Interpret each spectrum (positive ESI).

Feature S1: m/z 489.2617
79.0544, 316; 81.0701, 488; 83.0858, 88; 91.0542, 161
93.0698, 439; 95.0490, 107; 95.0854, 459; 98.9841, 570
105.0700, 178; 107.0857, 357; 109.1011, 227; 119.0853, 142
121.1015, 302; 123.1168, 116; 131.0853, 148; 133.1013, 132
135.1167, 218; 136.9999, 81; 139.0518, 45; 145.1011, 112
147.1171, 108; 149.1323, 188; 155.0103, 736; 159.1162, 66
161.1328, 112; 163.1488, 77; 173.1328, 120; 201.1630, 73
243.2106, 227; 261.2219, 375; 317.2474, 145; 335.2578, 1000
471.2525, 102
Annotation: Ion formula probably C24H42O8P+. Estimated probability 0.52. RT 6.2 min.
Annotated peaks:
79.0544 C6H7+
81.0701 C6H9+
83.0858 C6H11+
91.0542 C7H7+
93.0698 C7H9+
95.0490 C6H7O+
95.0854 C7H11+
98.9841 H4O4P+
105.0700 C8H9+
107.0857 C8H11+
109.1011 C8H13+
119.0853 C9H11+
123.1168 C9H15+
131.0853 C10H11+
133.1013 C10H13+
135.1167 C10H15+
136.9999 C3H6O4P+
139.0518 C4H12O3P+
145.1011 C11H13+
147.1171 C11H15+
149.1323 C11H17+
155.0103 C3H8O5P+
159.1162 C12H15+
161.1328 C12H17+
163.1488 C12H19+
173.1328 C13H17+
201.1630 C15H21+
243.2106 C18H27+
261.2219 C18H29O+
317.2474 C21H33O2+
335.2578 C21H35O3+

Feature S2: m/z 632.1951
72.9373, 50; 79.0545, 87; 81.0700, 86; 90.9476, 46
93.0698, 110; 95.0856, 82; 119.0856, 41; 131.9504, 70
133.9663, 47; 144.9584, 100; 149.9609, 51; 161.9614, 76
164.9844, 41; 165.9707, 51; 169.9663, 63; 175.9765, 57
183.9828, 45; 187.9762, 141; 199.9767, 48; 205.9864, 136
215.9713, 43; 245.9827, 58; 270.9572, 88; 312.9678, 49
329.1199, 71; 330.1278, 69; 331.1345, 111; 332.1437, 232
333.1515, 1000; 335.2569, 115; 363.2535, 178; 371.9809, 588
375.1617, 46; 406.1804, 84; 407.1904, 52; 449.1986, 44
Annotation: Fragments with one fitting formula: 95.0856 C7H11+, 93.0698 C7H9+, 81.0700 C6H9+, 79.0545 C6H7+. RT 5.9 min.

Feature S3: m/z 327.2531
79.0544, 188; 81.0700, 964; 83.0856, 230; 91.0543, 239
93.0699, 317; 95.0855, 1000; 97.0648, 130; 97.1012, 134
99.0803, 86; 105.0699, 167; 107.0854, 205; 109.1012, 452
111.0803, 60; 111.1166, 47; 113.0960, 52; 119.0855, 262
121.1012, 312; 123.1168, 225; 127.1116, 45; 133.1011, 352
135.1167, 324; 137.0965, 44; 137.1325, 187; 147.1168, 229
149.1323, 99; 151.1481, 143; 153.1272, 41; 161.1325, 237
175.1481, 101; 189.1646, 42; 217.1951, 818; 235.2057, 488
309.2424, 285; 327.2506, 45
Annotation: Tentatively the lipid MG 16:2 (C19H34O4, [M+H]+). Estimated probability 0.68. RT 6.0 min.
Annotated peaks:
79.0544 C6H7+
81.0700 C6H9+
83.0856 C6H11+
91.0543 C7H7+
93.0699 C7H9+
95.0855 C7H11+
97.0648 C6H9O+
97.1012 C7H13+
99.0803 C6H11O+
105.0699 C8H9+
107.0854 C8H11+
109.1012 C8H13+
111.0803 C7H11O+
111.1166 C8H15+
113.0960 C7H13O+
119.0855 C9H11+
123.1168 C9H15+
127.1116 C8H15O+
133.1011 C10H13+
135.1167 C10H15+
137.0965 C9H13O+
137.1325 C10H17+
147.1168 C11H15+
149.1323 C11H17+
151.1481 C11H19+
153.1272 C10H17O+
161.1325 C12H17+
175.1481 C13H19+
217.1951 C16H25+
235.2057 C16H27O+ loss of C3H8O3
309.2424 C19H33O3+ loss of H2O
327.2506 precursor

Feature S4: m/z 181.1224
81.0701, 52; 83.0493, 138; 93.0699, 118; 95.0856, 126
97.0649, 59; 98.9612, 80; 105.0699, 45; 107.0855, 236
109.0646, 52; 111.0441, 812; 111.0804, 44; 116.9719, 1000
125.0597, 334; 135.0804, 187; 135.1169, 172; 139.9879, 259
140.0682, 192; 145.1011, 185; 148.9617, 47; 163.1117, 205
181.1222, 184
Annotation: Likely formula C11H16O2 ([M+H]+, ion C11H17O2+). Estimated probability 0.72. RT 6.2 min.
Annotated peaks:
81.0701 C6H9+
83.0493 C5H7O+ loss of C6H10O
93.0699 C7H9+ loss of C4H8O2
95.0856 C7H11+ loss of C4H6O2
97.0649 C6H9O+ loss of C5H8O
105.0699 C8H9+ loss of C3H8O2
107.0855 C8H11+ loss of C3H6O2
109.0646 C7H9O+ loss of C4H8O
111.0441 C6H7O2+ loss of C5H10
111.0804 C7H11O+ loss of C4H6O
125.0597 C7H9O2+ loss of C4H8
135.0804 C9H11O+ loss of C2H6O
135.1169 C10H15+ loss of CH2O2
145.1011 C11H13+ loss of 2 H2O
163.1117 C11H15O+ loss of H2O
181.1222 precursor

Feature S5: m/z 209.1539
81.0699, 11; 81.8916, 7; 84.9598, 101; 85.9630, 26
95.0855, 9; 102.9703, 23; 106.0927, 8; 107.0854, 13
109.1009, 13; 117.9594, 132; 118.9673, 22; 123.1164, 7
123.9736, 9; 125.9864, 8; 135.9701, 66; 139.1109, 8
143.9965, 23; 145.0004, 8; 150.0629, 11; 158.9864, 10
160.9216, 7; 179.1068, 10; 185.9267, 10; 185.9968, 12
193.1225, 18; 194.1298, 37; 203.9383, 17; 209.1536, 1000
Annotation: Ion formula probably C13H21O2+. RT 6.3 min.

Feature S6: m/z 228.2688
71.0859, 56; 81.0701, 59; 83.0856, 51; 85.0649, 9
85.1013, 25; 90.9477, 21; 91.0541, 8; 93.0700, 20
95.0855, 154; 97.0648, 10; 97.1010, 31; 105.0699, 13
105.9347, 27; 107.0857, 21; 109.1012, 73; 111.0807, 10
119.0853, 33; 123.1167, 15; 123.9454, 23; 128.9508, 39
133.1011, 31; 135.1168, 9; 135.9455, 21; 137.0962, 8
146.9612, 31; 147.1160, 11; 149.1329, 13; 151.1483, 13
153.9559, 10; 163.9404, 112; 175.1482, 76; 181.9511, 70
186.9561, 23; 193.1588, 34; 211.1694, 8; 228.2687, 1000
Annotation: Ion formula probably C15H34N+. RT 6.0 min.

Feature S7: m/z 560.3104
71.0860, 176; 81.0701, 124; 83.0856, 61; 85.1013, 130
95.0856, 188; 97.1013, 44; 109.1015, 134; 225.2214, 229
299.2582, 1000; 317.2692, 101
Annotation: Fragments with one fitting formula: 109.1015 C8H13+, 95.0856 C7H11+, 85.1013 C6H13+, 83.0856 C6H11+, 81.0701 C6H9+, 71.0860 C5H11+. Candidate ion formulas, none certain: C24H50NO11S+ (score 0.09, explains 93%). RT 6.3 min.

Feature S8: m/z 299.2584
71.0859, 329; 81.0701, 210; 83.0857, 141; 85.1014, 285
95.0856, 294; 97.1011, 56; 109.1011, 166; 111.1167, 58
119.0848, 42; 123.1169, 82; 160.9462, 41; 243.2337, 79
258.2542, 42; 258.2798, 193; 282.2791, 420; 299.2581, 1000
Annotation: Ion formula C18H35O3+; adduct and structure open. Estimated probability 1.00. RT 6.3 min.
Annotated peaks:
71.0859 C5H11+
81.0701 C6H9+
83.0857 C6H11+
85.1014 C6H13+
95.0856 C7H11+
97.1011 C7H13+
109.1011 C8H13+
111.1167 C8H15+
119.0848 C9H11+
123.1169 C9H15+
299.2581 precursor

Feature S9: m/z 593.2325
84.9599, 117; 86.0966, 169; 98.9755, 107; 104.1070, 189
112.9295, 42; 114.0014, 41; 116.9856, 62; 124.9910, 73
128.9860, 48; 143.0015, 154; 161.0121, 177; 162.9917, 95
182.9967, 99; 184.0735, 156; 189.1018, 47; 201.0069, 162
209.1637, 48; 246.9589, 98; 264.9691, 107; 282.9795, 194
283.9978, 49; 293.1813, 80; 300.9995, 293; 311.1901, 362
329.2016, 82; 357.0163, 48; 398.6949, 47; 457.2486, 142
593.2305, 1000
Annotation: Fragments with one fitting formula: 104.1070 C5H14NO+, 86.0966 C5H12N+. Often a marker: 104.1070 (choline); isomers are possible. RT 6.1 min.

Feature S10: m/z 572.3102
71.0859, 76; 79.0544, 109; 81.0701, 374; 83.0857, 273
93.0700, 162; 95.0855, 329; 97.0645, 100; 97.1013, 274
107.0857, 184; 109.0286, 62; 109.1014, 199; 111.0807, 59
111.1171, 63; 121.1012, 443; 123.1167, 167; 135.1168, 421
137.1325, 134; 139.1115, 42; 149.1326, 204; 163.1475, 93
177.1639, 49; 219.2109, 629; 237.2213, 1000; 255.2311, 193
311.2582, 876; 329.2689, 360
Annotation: Probably SQMG 16:1, C25H46O11S, as [M+NH4]+. Estimated probability 0.79. RT 6.1 min.
Annotated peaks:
71.0859 C5H11+
79.0544 C6H7+
81.0701 C6H9+
83.0857 C6H11+
93.0700 C7H9+
95.0855 C7H11+
97.0645 C6H9O+
97.1013 C7H13+
107.0857 C8H11+
109.0286 C6H5O2+
109.1014 C8H13+
111.0807 C7H11O+
111.1171 C8H15+
123.1167 C9H15+
135.1168 C10H15+
137.1325 C10H17+
139.1115 C9H15O+
149.1326 C11H17+
163.1475 C12H19+
177.1639 C13H21+
219.2109 C16H27+
237.2213 C16H29O+
255.2311 C16H31O2+
311.2582 C19H35O3+
329.2689 C19H37O4+

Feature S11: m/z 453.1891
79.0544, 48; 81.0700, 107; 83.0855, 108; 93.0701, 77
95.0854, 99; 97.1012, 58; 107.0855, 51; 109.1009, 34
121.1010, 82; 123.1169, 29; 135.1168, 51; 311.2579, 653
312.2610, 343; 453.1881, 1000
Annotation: Fragments with one fitting formula: 135.1168 C10H15+, 109.1009 C8H13+, 107.0855 C8H11+, 97.1012 C7H13+, 95.0854 C7H11+, 93.0701 C7H9+, 83.0855 C6H11+, 81.0700 C6H9+, 79.0544 C6H7+. RT 5.7 min.

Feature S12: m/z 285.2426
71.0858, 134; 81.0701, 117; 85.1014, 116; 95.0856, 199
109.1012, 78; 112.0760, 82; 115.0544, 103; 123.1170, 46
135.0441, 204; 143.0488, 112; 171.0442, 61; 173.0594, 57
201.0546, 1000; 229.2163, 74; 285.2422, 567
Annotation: Fragments with one fitting formula: 109.1012 C8H13+, 95.0856 C7H11+, 85.1014 C6H13+, 81.0701 C6H9+, 71.0858 C5H11+. RT 5.7 min.

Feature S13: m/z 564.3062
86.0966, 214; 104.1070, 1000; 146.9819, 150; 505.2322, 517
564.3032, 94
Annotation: Tentatively the lipid LPC 20:5 (C28H48NO7P, [M+Na]+). Estimated probability 0.68. RT 6.0 min.
Annotated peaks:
86.0966 C5H12N+
104.1070 C5H14NO+
146.9819 C2H5NaO4P+
505.2322 C25H39NaO7P+ loss of C3H9N
564.3032 precursor

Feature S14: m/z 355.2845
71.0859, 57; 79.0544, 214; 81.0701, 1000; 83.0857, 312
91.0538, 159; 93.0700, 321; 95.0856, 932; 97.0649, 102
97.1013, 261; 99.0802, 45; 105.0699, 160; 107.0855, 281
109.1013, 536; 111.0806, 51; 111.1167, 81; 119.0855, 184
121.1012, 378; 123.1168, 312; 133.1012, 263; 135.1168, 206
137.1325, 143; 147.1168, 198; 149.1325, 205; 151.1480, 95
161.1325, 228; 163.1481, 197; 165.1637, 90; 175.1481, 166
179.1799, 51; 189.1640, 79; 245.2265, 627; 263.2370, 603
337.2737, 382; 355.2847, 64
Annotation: Likely formula C21H38O4 ([M+H]+, ion C21H39O4+). Estimated probability 0.95. RT 6.0 min.
Annotated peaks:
71.0859 C5H11+
79.0544 C6H7+
81.0701 C6H9+
83.0857 C6H11+
91.0538 C7H7+
93.0700 C7H9+
95.0856 C7H11+
97.0649 C6H9O+
97.1013 C7H13+
99.0802 C6H11O+
105.0699 C8H9+
107.0855 C8H11+
109.1013 C8H13+
111.0806 C7H11O+
111.1167 C8H15+
119.0855 C9H11+
123.1168 C9H15+
133.1012 C10H13+
135.1168 C10H15+
137.1325 C10H17+
147.1168 C11H15+
149.1325 C11H17+
151.1480 C11H19+
161.1325 C12H17+
163.1481 C12H19+
165.1637 C12H21+
175.1481 C13H19+
179.1799 C13H23+
189.1640 C14H21+
245.2265 C18H29+
263.2370 C18H31O+ loss of C3H8O3
337.2737 C21H37O3+ loss of H2O
355.2847 precursor

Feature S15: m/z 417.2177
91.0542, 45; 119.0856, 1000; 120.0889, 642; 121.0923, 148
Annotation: Candidate ion formulas, none certain: C26H29N2O3+ (score 0.88, explains 87%). Top candidate: [M+H]+ of C26H28N2O3. Assuming C26H29N2O3+: peaks explained: 119.0856 C9H11+, 91.0542 C7H7+. RT 5.9 min.

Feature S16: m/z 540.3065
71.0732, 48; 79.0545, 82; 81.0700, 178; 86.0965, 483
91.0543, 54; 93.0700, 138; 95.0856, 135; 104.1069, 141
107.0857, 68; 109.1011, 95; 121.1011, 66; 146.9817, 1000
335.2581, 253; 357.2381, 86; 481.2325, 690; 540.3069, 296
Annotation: Likely formula C26H48NO7P ([M+Na]+, ion C26H48NNaO7P+). Class: Glycerophospholipids. Estimated probability 0.97. RT 5.8 min.
Annotated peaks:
79.0545 C6H7+
81.0700 C6H9+
86.0965 C5H12N+
91.0543 C7H7+
93.0700 C7H9+
95.0856 C7H11+
104.1069 C5H14NO+
107.0857 C8H11+
109.1011 C8H13+
146.9817 C2H5NaO4P+
335.2581 C21H35O3+
481.2325 C23H39NaO7P+ loss of C3H9N
540.3069 precursor

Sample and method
Listed for the study as a whole: Homo sapiens, Solanum lycopersicum
MS platform: Q Exactive
This injection: extract: 70/30 methanol/water, SPE; material: mixture of extracts; method: C18-polar chromatography, positive mode, Q Exactive; group: mixture percent fecal 1_fecal 2_tomato_serum: 0_0_75_25
Title: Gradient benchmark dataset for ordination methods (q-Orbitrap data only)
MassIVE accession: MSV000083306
